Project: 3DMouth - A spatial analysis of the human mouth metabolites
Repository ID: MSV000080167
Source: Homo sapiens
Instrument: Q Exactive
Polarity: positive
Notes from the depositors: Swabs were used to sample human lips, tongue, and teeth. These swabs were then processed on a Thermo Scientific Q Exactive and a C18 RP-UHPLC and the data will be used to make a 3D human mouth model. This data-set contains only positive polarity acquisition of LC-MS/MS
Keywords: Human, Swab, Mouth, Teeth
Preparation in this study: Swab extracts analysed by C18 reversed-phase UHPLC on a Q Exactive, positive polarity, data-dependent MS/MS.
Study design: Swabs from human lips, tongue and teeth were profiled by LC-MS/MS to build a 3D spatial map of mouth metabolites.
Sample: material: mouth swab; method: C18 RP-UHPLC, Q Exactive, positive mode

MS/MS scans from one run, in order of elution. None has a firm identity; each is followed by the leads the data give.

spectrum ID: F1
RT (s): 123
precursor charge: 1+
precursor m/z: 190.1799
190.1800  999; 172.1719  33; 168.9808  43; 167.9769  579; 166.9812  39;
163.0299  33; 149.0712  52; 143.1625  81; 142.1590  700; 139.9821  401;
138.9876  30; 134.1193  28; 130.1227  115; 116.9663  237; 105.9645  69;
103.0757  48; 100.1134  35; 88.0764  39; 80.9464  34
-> Likely formula C10H23NO2 ([M+H]+, ion C10H24NO2+).

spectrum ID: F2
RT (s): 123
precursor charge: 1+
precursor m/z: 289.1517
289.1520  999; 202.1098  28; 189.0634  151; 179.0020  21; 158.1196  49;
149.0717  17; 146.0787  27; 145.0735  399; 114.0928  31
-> Tentative composition C14H22N2NaO3+.
Peak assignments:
  m/z 114.0928 C6H12NO+
  m/z 145.0735 C7H10N2Na+
  m/z 149.0717 C8H9N2O+
  m/z 158.1196 C8H16NO2+
  m/z 189.0634 C8H10N2NaO2+
  m/z 289.1520 precursor

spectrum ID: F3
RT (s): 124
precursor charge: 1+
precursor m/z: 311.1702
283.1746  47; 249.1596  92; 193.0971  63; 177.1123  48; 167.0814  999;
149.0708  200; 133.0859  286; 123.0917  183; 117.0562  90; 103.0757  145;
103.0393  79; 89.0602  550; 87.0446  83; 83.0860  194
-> Tentative composition C13H27O8+. Some main peaks are unassigned, so the spectrum may be mixed.

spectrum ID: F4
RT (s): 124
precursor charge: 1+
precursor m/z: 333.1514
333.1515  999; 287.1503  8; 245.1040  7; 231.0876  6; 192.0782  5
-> Likely formula C13H26O8 ([M+Na]+, ion C13H26NaO8+). This scan alone may not settle the call.
Peak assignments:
  m/z 231.0876 C10H15O6+
  m/z 245.1040 C11H17O6+
  m/z 287.1503 C12H24NaO6+
  m/z 333.1515 precursor

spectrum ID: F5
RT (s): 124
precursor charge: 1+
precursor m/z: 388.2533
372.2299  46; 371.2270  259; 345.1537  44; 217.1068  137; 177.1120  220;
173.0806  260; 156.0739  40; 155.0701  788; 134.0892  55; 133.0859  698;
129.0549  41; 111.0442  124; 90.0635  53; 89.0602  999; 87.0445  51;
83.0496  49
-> [M+NH4]+ of C16H34O9; best candidate, uncertain: Octaethylene glycol, OCCOCCOCCOCCOCCOCCOCCOCCO. Likely class: Organooxygen compounds.
Ranked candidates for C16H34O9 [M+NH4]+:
  Octaethylene glycol, OCCOCCOCCOCCOCCOCCOCCOCCO: 0.54
  not listed: 0.46
Peak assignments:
  m/z 83.0496 C5H7O+
  m/z 87.0445 C4H7O2+
  m/z 89.0602 C4H9O2+
  m/z 111.0442 C6H7O2+
  m/z 129.0549 C6H9O3+
  m/z 177.1120 C8H17O4+
  m/z 371.2270 C16H35O9+

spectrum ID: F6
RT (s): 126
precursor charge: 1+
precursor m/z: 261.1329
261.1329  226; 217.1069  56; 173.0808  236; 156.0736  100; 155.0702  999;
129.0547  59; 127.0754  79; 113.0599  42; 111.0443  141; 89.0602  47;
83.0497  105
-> Likely magnesium adduct ion: MgC12H19N3O2+.

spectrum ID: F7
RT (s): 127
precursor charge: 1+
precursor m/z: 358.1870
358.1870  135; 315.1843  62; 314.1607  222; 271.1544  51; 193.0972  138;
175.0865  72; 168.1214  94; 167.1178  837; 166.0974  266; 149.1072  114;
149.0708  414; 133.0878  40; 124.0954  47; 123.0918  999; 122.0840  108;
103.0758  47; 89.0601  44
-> Likely formula C18H23N5O3 ([M+H]+, ion C18H24N5O3+).
Peak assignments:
  m/z 103.0758 C5H11O2+
  m/z 123.0918 C7H11N2+
  m/z 149.0708 C8H9N2O+
  m/z 149.1072 C9H13N2+
  m/z 166.0974 C8H12N3O+
  m/z 167.1178 C9H15N2O+
  m/z 175.0865 C10H11N2O+
  m/z 193.0972 C10H13N2O2+
  m/z 271.1544 C15H19N4O+
  m/z 314.1607 C16H20N5O2+
  m/z 315.1843 C17H23N4O2+
  m/z 358.1870 precursor

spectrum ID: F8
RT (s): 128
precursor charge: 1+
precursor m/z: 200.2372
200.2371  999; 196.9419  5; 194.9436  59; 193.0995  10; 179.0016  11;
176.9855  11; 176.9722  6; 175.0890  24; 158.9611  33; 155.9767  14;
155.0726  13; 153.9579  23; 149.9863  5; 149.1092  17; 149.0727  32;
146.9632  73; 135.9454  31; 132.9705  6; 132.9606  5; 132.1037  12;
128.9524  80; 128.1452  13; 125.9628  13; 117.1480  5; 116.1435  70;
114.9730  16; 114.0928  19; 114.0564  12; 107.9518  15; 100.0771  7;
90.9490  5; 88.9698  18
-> Tentative composition C13H30N+.

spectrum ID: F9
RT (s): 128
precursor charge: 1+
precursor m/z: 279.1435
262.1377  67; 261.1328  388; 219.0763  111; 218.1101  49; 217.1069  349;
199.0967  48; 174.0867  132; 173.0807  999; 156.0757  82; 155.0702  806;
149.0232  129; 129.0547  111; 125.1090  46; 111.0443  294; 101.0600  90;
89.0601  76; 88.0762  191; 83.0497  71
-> Tentatively O=C(CCCCC(=O)OCCOCCO)OCCO or a related isomer (C12H22O7, [M+H]+). Likely class: Fatty Acyls.
Ranked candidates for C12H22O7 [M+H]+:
  O=C(CCCCC(=O)OCCOCCO)OCCO: 0.27
  6-[2-[2-(2-hydroxyethoxy)ethoxy]ethoxy]-6-oxohexanoic acid, O=C(O)CCCCC(=O)OCCOCCOCCO: 0.03
  not listed: 0.70
Peak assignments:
  m/z 83.0497 C5H7O+
  m/z 89.0601 C4H9O2+
  m/z 101.0600 C5H9O2+
  m/z 111.0443 C6H7O2+
  m/z 129.0547 C6H9O3+
  m/z 149.0232 C8H5O3+
  m/z 199.0967 C10H15O4+
  m/z 217.1069 C10H17O5+
  m/z 261.1328 C12H21O6+

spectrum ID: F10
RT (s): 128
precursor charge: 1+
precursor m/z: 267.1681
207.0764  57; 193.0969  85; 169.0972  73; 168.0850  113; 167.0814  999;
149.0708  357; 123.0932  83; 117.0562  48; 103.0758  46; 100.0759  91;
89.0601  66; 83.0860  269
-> Tentative composition C14H23N2O3+.
Peak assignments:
  m/z 83.0860 C6H11+
  m/z 100.0759 C5H10NO+
  m/z 103.0758 C5H11O2+
  m/z 117.0562 C5H9O3+
  m/z 123.0932 C7H11N2+
  m/z 149.0708 C8H9N2O+
  m/z 167.0814 C8H11N2O2+
  m/z 169.0972 C8H13N2O2+
  m/z 193.0969 C10H13N2O2+

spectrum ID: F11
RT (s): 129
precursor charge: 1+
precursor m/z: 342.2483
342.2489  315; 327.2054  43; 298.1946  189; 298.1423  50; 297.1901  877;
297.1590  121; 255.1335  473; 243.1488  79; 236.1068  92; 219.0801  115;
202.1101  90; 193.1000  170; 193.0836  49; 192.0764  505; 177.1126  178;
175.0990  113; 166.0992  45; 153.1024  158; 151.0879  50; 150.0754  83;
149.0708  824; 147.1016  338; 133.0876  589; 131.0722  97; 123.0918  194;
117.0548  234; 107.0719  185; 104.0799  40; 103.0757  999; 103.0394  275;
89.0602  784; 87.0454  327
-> Tentative composition C15H36NO7+. This scan alone may not settle the call.
Peak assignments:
  m/z 87.0454 C4H7O2+
  m/z 89.0602 C4H9O2+
  m/z 103.0394 C4H7O3+
  m/z 103.0757 C5H11O2+
  m/z 107.0719 C4H11O3+
  m/z 117.0548 C5H9O3+
  m/z 131.0722 C6H11O3+
  m/z 147.1016 C7H15O3+
  m/z 177.1126 C8H17O4+
  m/z 297.1901 C13H29O7+
  m/z 342.2489 precursor

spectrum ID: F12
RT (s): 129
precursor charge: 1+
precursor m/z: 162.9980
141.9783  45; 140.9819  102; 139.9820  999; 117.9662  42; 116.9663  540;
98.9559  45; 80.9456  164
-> Reads as inorganic or metal-containing ion.

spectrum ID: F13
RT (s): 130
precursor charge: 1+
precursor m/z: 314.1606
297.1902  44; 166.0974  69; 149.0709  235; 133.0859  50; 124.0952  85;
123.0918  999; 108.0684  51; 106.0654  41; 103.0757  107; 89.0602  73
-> Tentative composition C16H20N5O2+.
Peak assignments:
  m/z 103.0757 C5H11O2+
  m/z 106.0654 C7H8N+
  m/z 123.0918 C7H11N2+
  m/z 149.0709 C8H9N2O+
  m/z 166.0974 C8H12N3O+

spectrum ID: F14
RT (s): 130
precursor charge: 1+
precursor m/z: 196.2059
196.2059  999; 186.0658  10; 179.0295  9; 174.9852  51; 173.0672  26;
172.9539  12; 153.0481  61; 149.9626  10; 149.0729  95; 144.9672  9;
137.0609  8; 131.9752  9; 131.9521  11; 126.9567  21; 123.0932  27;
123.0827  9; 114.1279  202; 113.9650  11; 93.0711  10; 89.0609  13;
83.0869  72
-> Likely N,N-Dicyclohexylmethylamine, CN(C1CCCCC1)C1CCCCC1 or a close isomer (C13H25N, [M+H]+).

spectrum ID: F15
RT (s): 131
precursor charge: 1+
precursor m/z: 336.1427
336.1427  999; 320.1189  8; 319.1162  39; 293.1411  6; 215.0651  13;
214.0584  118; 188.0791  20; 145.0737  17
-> Likely formula C16H19N5O2 ([M+Na]+, ion C16H19N5NaO2+).
Peak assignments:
  m/z 188.0791 C8H11N3NaO+
  m/z 214.0584 C9H9N3NaO2+
  m/z 293.1411 C15H18N4NaO+
  m/z 319.1162 C16H16N4NaO2+
  m/z 336.1427 precursor

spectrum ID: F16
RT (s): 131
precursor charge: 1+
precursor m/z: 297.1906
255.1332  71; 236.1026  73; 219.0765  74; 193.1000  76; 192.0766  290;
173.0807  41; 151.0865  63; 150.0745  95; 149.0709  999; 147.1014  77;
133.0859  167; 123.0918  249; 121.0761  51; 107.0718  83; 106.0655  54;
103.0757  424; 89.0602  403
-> Tentative composition C13H29O7+. This scan alone may not settle the call. Some main peaks are unassigned, so the spectrum may be mixed.
